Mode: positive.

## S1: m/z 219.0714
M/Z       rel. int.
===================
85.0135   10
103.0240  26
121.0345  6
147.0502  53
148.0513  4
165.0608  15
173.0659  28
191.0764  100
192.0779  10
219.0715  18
Precursor loses CO to 191.0764, CH2O2 to 173.0659. Eluted at 0.4 min.

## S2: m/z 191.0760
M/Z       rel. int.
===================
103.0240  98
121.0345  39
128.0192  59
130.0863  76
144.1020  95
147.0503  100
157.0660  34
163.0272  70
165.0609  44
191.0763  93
Unassigned. Eluted at 0.4 min.

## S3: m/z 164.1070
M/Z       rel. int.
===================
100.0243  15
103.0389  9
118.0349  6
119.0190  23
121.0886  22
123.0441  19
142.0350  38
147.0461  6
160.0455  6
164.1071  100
Tentative composition C10H14NO+. Eluted at 0.4 min.

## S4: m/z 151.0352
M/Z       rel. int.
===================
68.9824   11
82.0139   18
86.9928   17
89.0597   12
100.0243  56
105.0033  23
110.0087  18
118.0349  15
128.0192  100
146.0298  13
Reads as magnesium adduct ion (MgC5H7N2O2+). Eluted at 0.4 min.

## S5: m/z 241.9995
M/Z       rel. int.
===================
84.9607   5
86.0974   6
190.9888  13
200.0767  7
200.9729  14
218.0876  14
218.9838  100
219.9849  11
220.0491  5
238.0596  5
Reads as inorganic or metal-containing ion. A better scan would help confirm this. Eluted at 0.4 min.

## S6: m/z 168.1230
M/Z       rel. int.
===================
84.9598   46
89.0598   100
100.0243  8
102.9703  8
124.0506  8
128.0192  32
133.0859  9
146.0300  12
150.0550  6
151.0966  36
[M+NH4]+ of C6H14O4; best candidate, uncertain: Triethylene glycol, OCCOCCOCCO. Likely class: Organooxygen compounds. Eluted at 0.4 min.
Candidates for C6H14O4 [M+NH4]+, with the chance of each: Triethylene glycol, OCCOCCOCCO (0.69); 1-[1-(1-hydroxyethoxy)ethoxy]ethanol, CC(O)OC(C)OC(C)O (0.04); none of these (0.27)
Peak formulas, by exact mass: 89.0598: C4H9O2+ (loss of C2H9NO2); 151.0966: C6H15O4+ (loss of NH3)

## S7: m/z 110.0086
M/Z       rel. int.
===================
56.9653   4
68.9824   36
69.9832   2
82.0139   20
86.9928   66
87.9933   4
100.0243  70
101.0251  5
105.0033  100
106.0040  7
Reads as magnesium adduct ion (MgC3H4NO2+). Eluted at 0.4 min.

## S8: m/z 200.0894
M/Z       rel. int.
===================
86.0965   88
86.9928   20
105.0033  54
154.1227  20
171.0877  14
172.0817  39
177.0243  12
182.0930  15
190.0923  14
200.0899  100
Tentative composition C7H15NNaO4+. Another ion of the same compound would help confirm this. Eluted at 0.4 min.

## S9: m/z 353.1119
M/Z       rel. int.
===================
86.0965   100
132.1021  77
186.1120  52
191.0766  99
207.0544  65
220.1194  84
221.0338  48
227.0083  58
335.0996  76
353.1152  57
Precursor loses C6H10O4 to 207.0544. Small ions: 132.1021 C6H14NO2+, 86.0965 C5H12N+. Often a marker: 86.0965 (leucine or isoleucine immonium); isomers are possible. Eluted at 0.4 min.

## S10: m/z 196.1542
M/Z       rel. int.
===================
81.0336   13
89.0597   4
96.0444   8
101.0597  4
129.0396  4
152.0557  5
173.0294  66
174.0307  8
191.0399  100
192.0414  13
Tentative composition C8H22NO4+. A better scan would help confirm this. Much of the strong signal is not assigned to this ion. Eluted at 0.4 min.

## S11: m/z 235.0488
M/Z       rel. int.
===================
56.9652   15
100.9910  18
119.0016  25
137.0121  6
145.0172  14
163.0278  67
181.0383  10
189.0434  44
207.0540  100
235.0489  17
Reads as metal adduct ion. Eluted at 0.4 min.

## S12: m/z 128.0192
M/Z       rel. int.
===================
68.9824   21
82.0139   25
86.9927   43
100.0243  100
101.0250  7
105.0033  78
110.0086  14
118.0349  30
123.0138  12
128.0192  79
Reads as magnesium adduct ion (MgC3H6NO3+). Eluted at 0.4 min.

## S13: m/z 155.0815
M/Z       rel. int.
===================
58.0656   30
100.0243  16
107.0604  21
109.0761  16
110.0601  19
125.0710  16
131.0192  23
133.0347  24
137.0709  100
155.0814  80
Ion C7H11N2O2+, likely [M+H]+ of C7H10N2O2; structure open. Eluted at 0.4 min.
Peak formulas, by exact mass: 58.0656: C3H8N+ (loss of C4H3NO2); 107.0604: C6H7N2+ (loss of CH4O2); 109.0761: C6H9N2+ (loss of CH2O2); 110.0601: C6H8NO+ (loss of CH3NO); 125.0710: C6H9N2O+ (loss of CH2O); 137.0709: C7H9N2O+ (loss of H2O); 155.0814: C7H11N2O2+ precursor

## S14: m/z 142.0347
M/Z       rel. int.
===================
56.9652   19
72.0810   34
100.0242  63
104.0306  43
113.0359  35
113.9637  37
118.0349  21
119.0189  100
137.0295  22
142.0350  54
Precursor loses C2H2O to 100.0242. Eluted at 0.4 min.

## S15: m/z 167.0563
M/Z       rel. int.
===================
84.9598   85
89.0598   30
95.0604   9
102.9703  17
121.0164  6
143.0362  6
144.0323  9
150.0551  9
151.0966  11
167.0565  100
Tentative composition C6H7N4O2+. This spectrum alone may not be enough to confirm it. Eluted at 0.4 min.

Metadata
Species: Homo sapiens
Acquired on: Q Exactive
Study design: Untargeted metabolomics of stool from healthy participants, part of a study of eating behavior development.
Extract: ethanol-water (9:1)
Material: stool
Clinical group: healthy
Method: C18 RP-UHPLC, Q Exactive, positive mode
Title: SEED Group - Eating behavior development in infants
